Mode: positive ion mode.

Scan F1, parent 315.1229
- 105.0336 | 13 = C7H5O+ benzoyl,
- 149.0600 | 100 = C9H9O2+,
- 150.0633 | 11
ID: [M+H]+ of C18H18O5, probably Diethylene glycol dibenzoate, O=C(OCCOCCOC(=O)c1ccccc1)c1ccccc1. Confidence 0.84. Elutes at 0.1 min.
Structure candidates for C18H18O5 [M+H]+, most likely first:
- 0.84 Diethylene glycol dibenzoate, O=C(OCCOCCOC(=O)c1ccccc1)c1ccccc1
- 0.16 not listed

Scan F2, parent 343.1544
- 70.0655 | 5,
- 84.0810 | 3,
- 86.0966 | 4,
- 105.0337 | 70 = C7H5O+,
- 106.0370 | 5,
- 116.0707 | 4,
- 163.0756 | 100 = C10H11O2+,
- 164.0790 | 11
ID: [M+H]+ of C20H22O5; best candidate, uncertain: Di(propylene glycol) dibenzoate, CC(COCC(C)OC(=O)c1ccccc1)OC(=O)c1ccccc1. Class: Benzene and substituted derivatives. Confidence 0.61. Elutes at 0.7 min.
Structure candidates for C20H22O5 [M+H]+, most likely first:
- 0.61 Di(propylene glycol) dibenzoate, CC(COCC(C)OC(=O)c1ccccc1)OC(=O)c1ccccc1
- 0.11 2-(2-benzoyloxypropoxy)propyl benzoate, CC(COC(=O)c1ccccc1)OCC(C)OC(=O)c1ccccc1
- 0.10 3-(3-benzoyloxypropoxy)propyl benzoate, O=C(OCCCOCCCOC(=O)c1ccccc1)c1ccccc1
- 0.09 2-(1-benzoyloxypropan-2-yloxy)propyl benzoate, CC(COC(=O)c1ccccc1)OC(C)COC(=O)c1ccccc1
- 0.09 not listed

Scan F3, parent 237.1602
- 59.0501 | 13 = C3H7O+,
- 72.0816 | 52 = C4H10N+,
- 74.0720 | 5,
- 105.0336 | 30 = C7H5O+,
- 107.0493 | 35 = C7H7O+,
- 120.0809 | 58 = C8H10N+,
- 121.0843 | 6,
- 132.0810 | 6 = C9H10N+,
- 146.0966 | 8 = C10H12N+ loss of C3H9NO2,
- 147.1000 | 5,
- 149.0599 | 24 = C9H9O2+ loss of C4H12N2,
- 163.0755 | 30 = C10H11O2+ loss of C3H10N2,
- 164.1072 | 5 = C10H14NO+ loss of C3H7NO,
- 174.0914 | 7 = C11H12NO+ loss of C2H9NO,
- 192.1022 | 6 = C11H14NO2+ loss of C2H7N,
- 220.1337 | 100 = C13H18NO2+ loss of NH3,
- 221.1373 | 16,
- 237.1601 | 60 = C13H21N2O2+ precursor
ID: [M+H]+ of C13H20N2O2; best candidate, uncertain: N-(4-aminobutyl)-3-(4-hydroxyphenyl)propanimidic acid, NCCCCNC(=O)CCc1ccc(O)cc1. Confidence 0.52. Elutes at 0.6 min.
Structure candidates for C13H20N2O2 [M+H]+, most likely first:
- 0.52 N-(4-aminobutyl)-3-(4-hydroxyphenyl)propanimidic acid, NCCCCNC(=O)CCc1ccc(O)cc1
- 0.09 N-(4-aminobutyl)-3-(2-hydroxyphenyl)propanamide, NCCCCNC(=O)CCc1ccccc1O
- 0.39 not listed

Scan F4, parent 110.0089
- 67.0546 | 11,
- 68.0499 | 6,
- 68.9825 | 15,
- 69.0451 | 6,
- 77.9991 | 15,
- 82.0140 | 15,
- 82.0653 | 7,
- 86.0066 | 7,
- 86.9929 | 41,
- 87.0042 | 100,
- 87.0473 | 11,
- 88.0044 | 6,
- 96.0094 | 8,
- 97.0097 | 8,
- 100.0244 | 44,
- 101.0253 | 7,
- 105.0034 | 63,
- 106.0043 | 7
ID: Probably not a sample metabolite as such: magnesium adduct ion, MgC3H4NO2+. Confidence 0.96. Elutes at 0.1 min.

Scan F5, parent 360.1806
- 72.0811 | 4,
- 84.0809 | 2,
- 84.9598 | 3,
- 85.0286 | 11 = C4H5O2+,
- 90.9768 | 5,
- 97.0285 | 2,
- 105.0336 | 33 = C7H5O+,
- 106.0371 | 3,
- 127.0391 | 3,
- 145.0497 | 5 = C6H9O4+,
- 163.0755 | 100 = C10H11O2+,
- 164.0788 | 10,
- 216.9508 | 4,
- 218.9840 | 3,
- 220.9810 | 4,
- 222.9788 | 3,
- 246.0338 | 8
ID: [M+NH4]+ of C20H22O5; best candidate, uncertain: Di(propylene glycol) dibenzoate, CC(COCC(C)OC(=O)c1ccccc1)OC(=O)c1ccccc1. Class: Benzene and substituted derivatives. Confidence 0.60. Elutes at 0.2 min.
Structure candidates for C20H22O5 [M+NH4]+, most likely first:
- 0.60 Di(propylene glycol) dibenzoate, CC(COCC(C)OC(=O)c1ccccc1)OC(=O)c1ccccc1
- 0.14 2-(2-benzoyloxypropoxy)propyl benzoate, CC(COC(=O)c1ccccc1)OCC(C)OC(=O)c1ccccc1
- 0.06 2-(1-benzoyloxypropan-2-yloxy)propyl benzoate, CC(COC(=O)c1ccccc1)OC(C)COC(=O)c1ccccc1
- 0.04 3-(3-benzoyloxypropoxy)propyl benzoate, O=C(OCCCOCCCOC(=O)c1ccccc1)c1ccccc1
- 0.16 not listed

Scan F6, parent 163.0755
- 55.9350 | 6,
- 80.9453 | 2,
- 84.9599 | 3,
- 90.9479 | 5,
- 105.0337 | 100 = C7H5O+ loss of C3H6O,
- 105.9350 | 3,
- 106.0369 | 7,
- 116.0709 | 2,
- 116.9516 | 2,
- 116.9664 | 4,
- 117.9591 | 3,
- 119.9751 | 2,
- 135.9455 | 2,
- 139.9825 | 12,
- 163.0755 | 27 = C10H11O2+ precursor
ID: The ion is C10H11O2+. A better scan would help confirm this. Confidence 0.97. Elutes at 0.0 min.
Structure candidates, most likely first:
- 0.30 CC(C)C(=O)c1ccc(O)c(O)c1 as [M+H-H2O]+
- 0.09 Allyl benzoate, C=CCOC(=O)c1ccccc1 as [M+H]+
- 0.06 Benzoylacetone, CC(=O)CC(=O)c1ccccc1 as [M+H]+
- 0.55 not listed

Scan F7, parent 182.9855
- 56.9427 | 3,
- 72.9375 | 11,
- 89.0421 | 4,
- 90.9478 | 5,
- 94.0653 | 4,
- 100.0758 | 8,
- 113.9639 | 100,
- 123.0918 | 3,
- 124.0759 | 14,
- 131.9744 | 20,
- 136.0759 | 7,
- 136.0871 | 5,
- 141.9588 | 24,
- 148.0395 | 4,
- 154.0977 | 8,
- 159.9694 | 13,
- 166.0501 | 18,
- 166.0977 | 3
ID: Likely inorganic or metal-containing ion. Confidence 0.80. Elutes at 0.4 min.

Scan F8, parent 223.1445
- 55.0548 | 31 = C4H7+,
- 58.0657 | 11 = C3H8N+,
- 93.0701 | 12 = C7H9+,
- 101.0599 | 63 = C5H9O2+,
- 108.0445 | 24 = C6H6NO+,
- 112.0507 | 34,
- 123.0918 | 71 = C7H11N2+,
- 150.0916 | 49 = C9H12NO+ loss of C3H7NO,
- 160.0395 | 19,
- 164.0821 | 13,
- 165.0549 | 16,
- 178.0500 | 12,
- 178.0726 | 19,
- 205.0975 | 61,
- 206.0451 | 22,
- 206.0926 | 74,
- 207.1130 | 16 = C11H15N2O2+ loss of CH4,
- 223.1447 | 100 = C12H19N2O2+ precursor
ID: Best ion formula, uncertain: C12H19N2O2+. Confidence 0.53. Elutes at 0.4 min.

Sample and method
Organism: Mus musculus
MS platform: Q Exactive
Preparation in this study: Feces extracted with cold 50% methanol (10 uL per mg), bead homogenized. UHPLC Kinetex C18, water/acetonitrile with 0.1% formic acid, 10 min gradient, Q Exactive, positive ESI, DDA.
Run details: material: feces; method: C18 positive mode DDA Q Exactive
Data set: Maternal Infant Mouse Antibiotics
